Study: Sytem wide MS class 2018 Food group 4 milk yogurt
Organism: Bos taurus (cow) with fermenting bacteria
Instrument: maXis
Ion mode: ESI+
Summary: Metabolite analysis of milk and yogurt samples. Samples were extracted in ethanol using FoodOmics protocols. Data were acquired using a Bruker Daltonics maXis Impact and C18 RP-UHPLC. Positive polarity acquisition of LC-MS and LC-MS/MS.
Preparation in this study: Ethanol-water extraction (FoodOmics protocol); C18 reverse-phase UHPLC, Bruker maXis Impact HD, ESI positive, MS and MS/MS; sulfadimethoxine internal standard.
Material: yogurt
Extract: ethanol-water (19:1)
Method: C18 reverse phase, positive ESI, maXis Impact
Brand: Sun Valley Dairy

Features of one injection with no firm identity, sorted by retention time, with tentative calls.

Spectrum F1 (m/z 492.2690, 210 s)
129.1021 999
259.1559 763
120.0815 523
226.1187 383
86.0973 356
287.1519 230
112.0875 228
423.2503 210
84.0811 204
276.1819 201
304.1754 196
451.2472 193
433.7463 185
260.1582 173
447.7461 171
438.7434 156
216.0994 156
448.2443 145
Fragments with one fitting formula: 129.1021 C6H13N2O+, 84.0811 C5H10N+. Formula: undetermined. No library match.

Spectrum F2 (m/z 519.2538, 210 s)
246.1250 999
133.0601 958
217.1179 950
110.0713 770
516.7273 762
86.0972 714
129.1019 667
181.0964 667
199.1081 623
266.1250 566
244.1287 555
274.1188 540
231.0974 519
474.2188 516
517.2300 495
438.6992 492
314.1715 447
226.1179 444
Fragments with one fitting formula: 129.1019 C6H13N2O+, 110.0713 C5H8N3+. Formula: undetermined. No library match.

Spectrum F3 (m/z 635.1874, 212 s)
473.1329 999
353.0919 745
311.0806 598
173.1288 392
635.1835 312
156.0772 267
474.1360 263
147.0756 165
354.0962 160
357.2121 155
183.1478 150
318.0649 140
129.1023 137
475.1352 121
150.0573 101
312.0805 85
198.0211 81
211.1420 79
Precursor loses C6H10O5 to 473.1329, C12H20O10 to 311.0806. [M+H]+ of C24H34N4O14S; probably COc1cc(NS(=O)(=O)c2ccc(NC3OC(CO)C(OC4OC(CO)C(O)C(O)C4O)C(O)C3O)cc2)nc(OC)n1 or a near isomer.
Ranked candidates for C24H34N4O14S [M+H]+: 70% COc1cc(NS(=O)(=O)c2ccc(NC3OC(CO)C(OC4OC(CO)C(O)C(O)C4O)C(O)C3O)cc2)nc(OC)n1; 30% not listed

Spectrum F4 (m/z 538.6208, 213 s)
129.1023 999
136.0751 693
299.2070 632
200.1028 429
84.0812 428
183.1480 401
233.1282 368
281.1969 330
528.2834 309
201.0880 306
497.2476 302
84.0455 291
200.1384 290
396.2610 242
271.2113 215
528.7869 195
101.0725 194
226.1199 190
Fragments with one fitting formula: 129.1023 C6H13N2O+, 84.0812 C5H10N+. Formula: undetermined. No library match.

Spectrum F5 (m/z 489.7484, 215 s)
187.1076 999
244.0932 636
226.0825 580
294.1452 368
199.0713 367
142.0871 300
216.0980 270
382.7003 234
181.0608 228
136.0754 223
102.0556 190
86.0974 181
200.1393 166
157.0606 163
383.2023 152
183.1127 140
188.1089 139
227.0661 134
Fragments with one fitting formula: 157.0606 C6H9N2O3+, 136.0754 C8H10NO+, 102.0556 C4H8NO2+. Formula: undetermined. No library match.

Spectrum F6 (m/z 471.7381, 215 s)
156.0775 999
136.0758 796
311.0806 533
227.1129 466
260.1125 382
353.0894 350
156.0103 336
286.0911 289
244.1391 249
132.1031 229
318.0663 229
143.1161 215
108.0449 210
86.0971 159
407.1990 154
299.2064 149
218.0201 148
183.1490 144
Fragments with one fitting formula: 136.0758 C8H10NO+, 108.0449 C6H6NO+. Formula: undetermined. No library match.

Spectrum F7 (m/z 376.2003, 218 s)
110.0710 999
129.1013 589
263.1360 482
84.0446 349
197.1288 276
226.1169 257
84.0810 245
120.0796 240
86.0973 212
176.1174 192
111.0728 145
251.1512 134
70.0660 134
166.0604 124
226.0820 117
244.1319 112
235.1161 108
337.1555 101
Fragments with one fitting formula: 110.0710 C5H8N3+, 84.0810 C5H10N+, 84.0446 C4H6NO+. Formula: undetermined. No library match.

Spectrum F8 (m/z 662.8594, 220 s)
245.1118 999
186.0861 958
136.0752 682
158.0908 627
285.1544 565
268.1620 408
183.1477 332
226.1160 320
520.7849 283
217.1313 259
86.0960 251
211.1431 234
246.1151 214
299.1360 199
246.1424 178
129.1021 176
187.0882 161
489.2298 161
Fragments with one fitting formula: 129.1021 C6H13N2O+, 86.0960 C5H12N+. Formula: undetermined. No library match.

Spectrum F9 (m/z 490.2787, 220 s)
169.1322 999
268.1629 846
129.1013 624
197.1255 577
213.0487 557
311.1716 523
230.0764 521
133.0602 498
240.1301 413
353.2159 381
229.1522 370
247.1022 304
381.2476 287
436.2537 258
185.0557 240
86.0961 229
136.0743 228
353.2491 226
Fragments with one fitting formula: 86.0961 C5H12N+. Formula: undetermined. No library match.

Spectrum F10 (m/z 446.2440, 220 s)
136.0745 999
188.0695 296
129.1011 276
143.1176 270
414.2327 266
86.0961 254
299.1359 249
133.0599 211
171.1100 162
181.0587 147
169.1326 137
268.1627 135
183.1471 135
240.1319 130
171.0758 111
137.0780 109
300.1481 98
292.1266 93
Fragments with one fitting formula: 171.0758 C7H11N2O3+, 143.1176 C7H15N2O+, 86.0961 C5H12N+. Formula: undetermined. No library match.

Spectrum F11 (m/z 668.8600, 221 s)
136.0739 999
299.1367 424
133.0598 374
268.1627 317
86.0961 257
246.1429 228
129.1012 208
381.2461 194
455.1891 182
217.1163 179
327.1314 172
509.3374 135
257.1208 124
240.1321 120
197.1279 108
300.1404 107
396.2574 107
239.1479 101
Fragments with one fitting formula: 86.0961 C5H12N+. Formula: undetermined. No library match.

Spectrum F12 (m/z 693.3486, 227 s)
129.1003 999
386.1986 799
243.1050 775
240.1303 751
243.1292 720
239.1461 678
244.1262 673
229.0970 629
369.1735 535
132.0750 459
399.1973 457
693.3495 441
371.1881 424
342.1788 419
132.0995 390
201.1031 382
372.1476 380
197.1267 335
Formula: undetermined. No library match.

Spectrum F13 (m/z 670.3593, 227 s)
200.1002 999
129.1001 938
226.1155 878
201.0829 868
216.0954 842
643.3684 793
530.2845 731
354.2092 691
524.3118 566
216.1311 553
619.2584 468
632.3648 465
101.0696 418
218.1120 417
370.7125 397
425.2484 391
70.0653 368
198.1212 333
Fragments with one fitting formula: 70.0653 C4H8N+. Formula: undetermined. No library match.

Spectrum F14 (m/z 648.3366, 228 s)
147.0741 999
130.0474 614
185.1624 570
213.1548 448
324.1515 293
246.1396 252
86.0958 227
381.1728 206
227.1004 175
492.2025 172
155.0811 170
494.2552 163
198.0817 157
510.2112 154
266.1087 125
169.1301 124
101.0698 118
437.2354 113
Ion formula probably C30H46N7O9+. This spectrum alone may not be enough to confirm it.

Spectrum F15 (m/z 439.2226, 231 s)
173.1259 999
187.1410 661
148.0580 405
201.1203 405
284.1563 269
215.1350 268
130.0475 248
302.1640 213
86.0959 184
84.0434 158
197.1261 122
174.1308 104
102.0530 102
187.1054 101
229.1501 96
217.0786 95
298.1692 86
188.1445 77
Fragments with one fitting formula: 86.0959 C5H12N+. Formula: undetermined. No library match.

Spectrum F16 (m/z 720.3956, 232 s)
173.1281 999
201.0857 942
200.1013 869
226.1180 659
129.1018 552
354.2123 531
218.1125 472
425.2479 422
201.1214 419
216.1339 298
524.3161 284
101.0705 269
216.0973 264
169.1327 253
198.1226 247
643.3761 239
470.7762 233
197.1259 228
Fragments with one fitting formula: 101.0705 C4H9N2O+. Formula: undetermined. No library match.

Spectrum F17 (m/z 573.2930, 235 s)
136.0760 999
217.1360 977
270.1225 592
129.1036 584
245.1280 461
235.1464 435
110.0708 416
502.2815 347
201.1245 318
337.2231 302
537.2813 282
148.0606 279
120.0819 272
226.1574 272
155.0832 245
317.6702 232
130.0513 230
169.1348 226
Fragments with one fitting formula: 148.0606 C5H10NO4+, 136.0760 C8H10NO+, 110.0708 C5H8N3+. Formula: undetermined. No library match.

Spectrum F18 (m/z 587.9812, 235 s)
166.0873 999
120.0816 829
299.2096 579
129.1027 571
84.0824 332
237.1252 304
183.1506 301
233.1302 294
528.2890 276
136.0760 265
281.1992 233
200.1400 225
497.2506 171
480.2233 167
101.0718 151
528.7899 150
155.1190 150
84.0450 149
Fragments with one fitting formula: 136.0760 C8H10NO+, 129.1027 C6H13N2O+, 84.0450 C4H6NO+. Formula: undetermined. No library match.

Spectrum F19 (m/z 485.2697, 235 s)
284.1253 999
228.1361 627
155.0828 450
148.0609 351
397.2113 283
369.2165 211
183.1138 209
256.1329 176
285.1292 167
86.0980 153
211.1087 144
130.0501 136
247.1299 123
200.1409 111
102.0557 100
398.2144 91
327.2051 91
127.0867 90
Fragments with one fitting formula: 130.0501 C5H8NO3+, 127.0867 C6H11N2O+. Formula: undetermined. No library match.

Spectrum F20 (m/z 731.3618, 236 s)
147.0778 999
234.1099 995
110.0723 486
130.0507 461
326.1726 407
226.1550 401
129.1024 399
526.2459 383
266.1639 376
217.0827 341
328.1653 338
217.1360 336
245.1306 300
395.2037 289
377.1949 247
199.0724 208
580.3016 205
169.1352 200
Fragments with one fitting formula: 129.1024 C6H13N2O+. Formula: undetermined. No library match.

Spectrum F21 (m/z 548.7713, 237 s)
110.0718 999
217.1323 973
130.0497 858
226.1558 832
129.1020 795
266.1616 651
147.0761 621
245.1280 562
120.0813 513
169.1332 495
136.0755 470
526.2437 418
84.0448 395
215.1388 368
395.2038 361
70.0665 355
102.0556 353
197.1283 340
Fragments with one fitting formula: 169.1332 C9H17N2O+, 147.0761 C5H11N2O3+, 130.0497 C5H8NO3+, 129.1020 C6H13N2O+, 120.0813 C8H10N+. Formula: undetermined. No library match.

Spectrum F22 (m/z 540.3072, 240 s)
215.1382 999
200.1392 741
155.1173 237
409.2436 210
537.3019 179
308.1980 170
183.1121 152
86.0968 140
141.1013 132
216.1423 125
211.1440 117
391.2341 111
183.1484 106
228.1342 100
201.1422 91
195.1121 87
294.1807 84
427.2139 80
Fragments with one fitting formula: 86.0968 C5H12N+. Formula: undetermined. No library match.

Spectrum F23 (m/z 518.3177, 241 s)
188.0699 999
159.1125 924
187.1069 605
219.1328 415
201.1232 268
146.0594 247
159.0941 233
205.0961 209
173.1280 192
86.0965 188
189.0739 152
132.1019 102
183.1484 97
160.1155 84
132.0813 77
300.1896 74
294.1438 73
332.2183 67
Fragments with one fitting formula: 159.1125 C7H15N2O2+, 132.1019 C6H14NO2+, 132.0813 C9H10N+, 86.0965 C5H12N+. Formula: undetermined. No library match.

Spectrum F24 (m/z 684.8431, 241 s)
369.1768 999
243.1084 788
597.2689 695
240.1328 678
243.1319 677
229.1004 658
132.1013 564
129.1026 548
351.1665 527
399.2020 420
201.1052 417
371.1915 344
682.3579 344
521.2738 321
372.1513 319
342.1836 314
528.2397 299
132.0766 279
Fragments with one fitting formula: 129.1026 C6H13N2O+. Formula: undetermined. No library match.

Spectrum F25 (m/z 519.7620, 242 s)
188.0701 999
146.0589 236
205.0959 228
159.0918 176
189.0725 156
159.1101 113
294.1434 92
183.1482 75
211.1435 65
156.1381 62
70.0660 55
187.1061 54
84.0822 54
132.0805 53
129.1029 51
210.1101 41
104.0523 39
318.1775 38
Fragments with one fitting formula: 159.0918 C10H11N2+, 156.1381 C9H18NO+, 132.0805 C9H10N+. Formula: undetermined. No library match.
